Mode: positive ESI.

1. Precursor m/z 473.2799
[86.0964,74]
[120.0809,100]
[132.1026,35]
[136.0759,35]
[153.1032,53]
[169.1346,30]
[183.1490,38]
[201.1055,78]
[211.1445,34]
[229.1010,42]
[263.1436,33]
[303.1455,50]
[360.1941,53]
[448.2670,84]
Tentative composition C22H41N4O5S+. Confidence 0.57. tR 256 s.
Peak assignments: 360.1941 C16H30N3O4S+ | 211.1445 C11H19N2O2+ | 201.1055 C9H17N2OS+ | 183.1490 C10H19N2O+ | 169.1346 C9H17N2O+ | 153.1032 C8H13N2O+ | 136.0759 C8H10NO+ | 132.1026 C6H14NO2+ | 86.0964 C5H12N+

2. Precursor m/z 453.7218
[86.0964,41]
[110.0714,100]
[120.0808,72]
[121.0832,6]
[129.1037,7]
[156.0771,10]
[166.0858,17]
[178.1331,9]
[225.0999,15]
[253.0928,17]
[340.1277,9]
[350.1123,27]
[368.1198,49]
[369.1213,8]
Low-mass fragments fit 86.0964 C5H12N+. tR 257 s.

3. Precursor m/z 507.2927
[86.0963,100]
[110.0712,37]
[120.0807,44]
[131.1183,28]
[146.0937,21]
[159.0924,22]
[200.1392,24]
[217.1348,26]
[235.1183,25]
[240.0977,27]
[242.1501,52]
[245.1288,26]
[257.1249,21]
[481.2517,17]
Low-mass fragments fit 131.1183 C6H15N2O+, 110.0712 C5H8N3+, 86.0963 C5H12N+. tR 258 s.

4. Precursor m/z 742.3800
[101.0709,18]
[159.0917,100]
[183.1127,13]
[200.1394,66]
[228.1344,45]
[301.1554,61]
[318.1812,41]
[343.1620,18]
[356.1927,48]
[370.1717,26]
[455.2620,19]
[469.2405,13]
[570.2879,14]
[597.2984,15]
Low-mass fragments fit 159.0917 C10H11N2+, 101.0709 C4H9N2O+. tR 258 s.

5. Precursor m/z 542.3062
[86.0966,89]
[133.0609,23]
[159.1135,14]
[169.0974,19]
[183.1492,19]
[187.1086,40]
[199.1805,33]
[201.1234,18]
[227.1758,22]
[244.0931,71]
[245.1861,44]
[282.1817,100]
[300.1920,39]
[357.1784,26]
Low-mass fragments fit 86.0966 C5H12N+. Tentative formulas, best first: C26H44N3O9+ (score 0.09, explains 97%). tR 258 s.

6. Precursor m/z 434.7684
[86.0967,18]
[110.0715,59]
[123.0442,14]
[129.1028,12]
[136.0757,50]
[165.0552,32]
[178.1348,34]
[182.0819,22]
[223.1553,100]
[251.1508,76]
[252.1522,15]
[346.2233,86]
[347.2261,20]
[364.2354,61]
Low-mass fragments fit 86.0967 C5H12N+. tR 259 s.

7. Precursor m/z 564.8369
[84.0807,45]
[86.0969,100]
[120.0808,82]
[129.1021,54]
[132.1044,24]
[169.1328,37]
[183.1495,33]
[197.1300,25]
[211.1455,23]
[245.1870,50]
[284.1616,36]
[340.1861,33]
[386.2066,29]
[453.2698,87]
Low-mass fragments fit 86.0969 C5H12N+, 84.0807 C5H10N+. tR 259 s.

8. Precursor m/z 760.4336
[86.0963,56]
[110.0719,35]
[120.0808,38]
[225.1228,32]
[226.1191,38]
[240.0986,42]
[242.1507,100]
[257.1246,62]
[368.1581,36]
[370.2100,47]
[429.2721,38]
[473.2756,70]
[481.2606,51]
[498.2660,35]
Low-mass fragments fit 86.0963 C5H12N+. tR 259 s.

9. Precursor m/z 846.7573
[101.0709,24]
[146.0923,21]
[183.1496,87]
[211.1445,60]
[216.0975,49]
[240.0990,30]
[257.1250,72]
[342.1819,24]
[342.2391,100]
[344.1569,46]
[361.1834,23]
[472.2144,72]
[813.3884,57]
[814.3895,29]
Low-mass fragments fit 146.0923 C5H12N3O2+, 101.0709 C4H9N2O+. tR 260 s.

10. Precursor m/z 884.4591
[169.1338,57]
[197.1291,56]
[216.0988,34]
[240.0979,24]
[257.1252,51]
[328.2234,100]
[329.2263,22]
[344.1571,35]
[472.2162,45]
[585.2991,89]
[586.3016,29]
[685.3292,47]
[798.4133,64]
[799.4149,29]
No confident match or formula. tR 261 s.

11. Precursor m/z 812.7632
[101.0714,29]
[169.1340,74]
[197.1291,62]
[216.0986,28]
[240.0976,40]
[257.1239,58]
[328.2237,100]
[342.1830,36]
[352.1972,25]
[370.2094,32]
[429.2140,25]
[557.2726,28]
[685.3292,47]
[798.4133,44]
Low-mass fragments fit 169.1340 C9H17N2O+, 101.0714 C4H9N2O+. tR 261 s.

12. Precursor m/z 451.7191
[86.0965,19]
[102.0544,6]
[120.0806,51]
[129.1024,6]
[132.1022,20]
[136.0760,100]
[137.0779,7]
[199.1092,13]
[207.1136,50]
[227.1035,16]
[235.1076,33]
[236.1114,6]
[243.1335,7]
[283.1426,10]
Low-mass fragments fit 136.0760 C8H10NO+, 132.1022 C6H14NO2+, 102.0544 C4H8NO2+, 86.0965 C5H12N+. tR 262 s.

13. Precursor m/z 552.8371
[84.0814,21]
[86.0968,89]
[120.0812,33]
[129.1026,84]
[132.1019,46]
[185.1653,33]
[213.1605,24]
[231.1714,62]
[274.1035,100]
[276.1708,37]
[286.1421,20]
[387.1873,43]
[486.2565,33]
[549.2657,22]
Low-mass fragments fit 86.0968 C5H12N+, 84.0814 C5H10N+. tR 262 s.

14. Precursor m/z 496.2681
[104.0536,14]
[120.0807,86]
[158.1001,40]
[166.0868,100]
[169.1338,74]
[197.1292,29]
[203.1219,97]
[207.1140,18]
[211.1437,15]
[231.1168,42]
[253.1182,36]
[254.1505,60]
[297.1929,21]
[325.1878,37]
No confident match or formula. tR 263 s.

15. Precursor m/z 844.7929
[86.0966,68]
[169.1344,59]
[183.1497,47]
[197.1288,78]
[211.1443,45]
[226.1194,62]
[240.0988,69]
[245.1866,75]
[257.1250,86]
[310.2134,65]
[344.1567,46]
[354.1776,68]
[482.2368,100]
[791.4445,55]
Low-mass fragments fit 169.1344 C9H17N2O+, 86.0966 C5H12N+. tR 264 s.

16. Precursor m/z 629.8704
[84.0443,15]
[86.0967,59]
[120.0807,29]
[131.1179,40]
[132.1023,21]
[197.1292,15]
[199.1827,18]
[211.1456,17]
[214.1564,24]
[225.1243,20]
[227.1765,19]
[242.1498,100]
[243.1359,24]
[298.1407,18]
Low-mass fragments fit 132.1023 C6H14NO2+, 86.0967 C5H12N+, 84.0443 C4H6NO+. tR 265 s.

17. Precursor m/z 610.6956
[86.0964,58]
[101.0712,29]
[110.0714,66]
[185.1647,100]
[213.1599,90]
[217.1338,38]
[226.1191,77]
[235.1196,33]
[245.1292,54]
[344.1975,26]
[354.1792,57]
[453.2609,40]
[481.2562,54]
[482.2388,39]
Low-mass fragments fit 101.0712 C4H9N2O+, 86.0964 C5H12N+. tR 266 s.

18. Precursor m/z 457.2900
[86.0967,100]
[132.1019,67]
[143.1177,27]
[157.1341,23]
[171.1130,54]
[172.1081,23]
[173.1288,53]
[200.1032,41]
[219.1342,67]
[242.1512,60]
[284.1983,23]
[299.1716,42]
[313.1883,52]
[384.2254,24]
Low-mass fragments fit 172.1081 C7H14N3O2+, 157.1341 C8H17N2O+, 86.0967 C5H12N+. Tentative formulas, best first: C23H41N2O7+ (score 0.09, explains 84%). tR 267 s.

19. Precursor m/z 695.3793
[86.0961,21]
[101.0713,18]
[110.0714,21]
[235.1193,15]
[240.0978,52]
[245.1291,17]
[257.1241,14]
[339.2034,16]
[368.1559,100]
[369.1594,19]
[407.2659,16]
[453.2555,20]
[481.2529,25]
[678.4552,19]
Low-mass fragments fit 110.0714 C5H8N3+, 101.0713 C4H9N2O+, 86.0961 C5H12N+. tR 267 s.

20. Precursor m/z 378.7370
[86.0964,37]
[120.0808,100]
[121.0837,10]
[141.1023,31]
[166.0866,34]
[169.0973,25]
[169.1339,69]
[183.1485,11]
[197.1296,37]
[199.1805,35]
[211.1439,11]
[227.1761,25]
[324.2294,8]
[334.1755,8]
Low-mass fragments fit 86.0964 C5H12N+. tR 268 s.

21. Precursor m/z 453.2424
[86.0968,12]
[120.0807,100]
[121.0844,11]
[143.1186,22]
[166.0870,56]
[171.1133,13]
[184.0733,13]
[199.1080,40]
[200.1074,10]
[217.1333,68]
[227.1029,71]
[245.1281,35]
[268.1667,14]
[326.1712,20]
Low-mass fragments fit 143.1186 C7H15N2O+, 86.0968 C5H12N+. tR 269 s.

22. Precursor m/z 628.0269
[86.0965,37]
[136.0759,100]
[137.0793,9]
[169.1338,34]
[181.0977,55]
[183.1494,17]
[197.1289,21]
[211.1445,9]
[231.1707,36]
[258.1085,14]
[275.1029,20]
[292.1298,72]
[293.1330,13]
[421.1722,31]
Low-mass fragments fit 86.0965 C5H12N+. tR 270 s.

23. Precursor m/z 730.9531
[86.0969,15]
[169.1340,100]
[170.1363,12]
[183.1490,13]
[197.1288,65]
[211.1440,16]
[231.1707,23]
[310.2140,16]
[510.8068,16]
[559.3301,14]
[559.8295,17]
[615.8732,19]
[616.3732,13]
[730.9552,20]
Low-mass fragments fit 169.1340 C9H17N2O+, 86.0969 C5H12N+. tR 272 s.

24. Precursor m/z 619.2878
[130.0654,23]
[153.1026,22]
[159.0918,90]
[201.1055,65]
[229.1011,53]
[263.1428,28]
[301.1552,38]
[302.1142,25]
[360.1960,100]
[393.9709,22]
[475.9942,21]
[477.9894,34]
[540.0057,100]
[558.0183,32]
Tentative composition C32H39N6O7+. Confidence 0.78. tR 272 s.
Peak assignments: 360.1960 C24H26NO2+ | 302.1142 C15H16N3O4+ | 301.1552 C17H21N2O3+ | 263.1428 C19H19O+ | 229.1011 C18H13+ | 159.0918 C10H11N2+ | 153.1026 C8H13N2O+ | 130.0654 C9H8N+

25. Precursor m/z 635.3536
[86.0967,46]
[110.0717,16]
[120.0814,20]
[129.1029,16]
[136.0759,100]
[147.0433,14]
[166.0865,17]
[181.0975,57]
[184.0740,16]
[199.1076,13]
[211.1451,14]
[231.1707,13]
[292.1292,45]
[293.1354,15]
Low-mass fragments fit 86.0967 C5H12N+. tR 272 s.

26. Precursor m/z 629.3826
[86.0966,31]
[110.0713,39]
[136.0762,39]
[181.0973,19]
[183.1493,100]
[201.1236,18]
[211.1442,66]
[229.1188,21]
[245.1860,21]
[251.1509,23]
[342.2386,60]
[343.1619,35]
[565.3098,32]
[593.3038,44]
Low-mass fragments fit 136.0762 C8H10NO+, 110.0713 C5H8N3+, 86.0966 C5H12N+. tR 273 s.

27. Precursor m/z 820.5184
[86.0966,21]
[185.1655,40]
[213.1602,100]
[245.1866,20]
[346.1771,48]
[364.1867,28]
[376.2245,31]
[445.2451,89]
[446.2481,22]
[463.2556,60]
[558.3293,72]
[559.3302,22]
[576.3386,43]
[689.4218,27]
Low-mass fragments fit 86.0966 C5H12N+. tR 273 s.

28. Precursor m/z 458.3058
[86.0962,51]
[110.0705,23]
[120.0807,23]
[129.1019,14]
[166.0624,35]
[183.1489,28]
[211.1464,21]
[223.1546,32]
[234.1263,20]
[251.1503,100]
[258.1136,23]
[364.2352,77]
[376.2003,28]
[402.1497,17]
Low-mass fragments fit 86.0962 C5H12N+. tR 274 s.

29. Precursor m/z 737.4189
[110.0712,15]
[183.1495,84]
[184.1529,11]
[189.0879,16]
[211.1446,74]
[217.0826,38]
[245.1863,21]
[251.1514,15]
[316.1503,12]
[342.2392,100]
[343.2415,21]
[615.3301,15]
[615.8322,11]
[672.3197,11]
Low-mass fragments fit 110.0712 C5H8N3+. tR 274 s.

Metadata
Source: Kyphosus
Mass spectrometer: maXis
Extract: 50% MeOH/H2O
Method: polar C18, ESI positive, DDA, maXis HD
Gut section: stomach
Material: gut digesta
Study: Fishgut Samples from Kona June 2019
MassIVE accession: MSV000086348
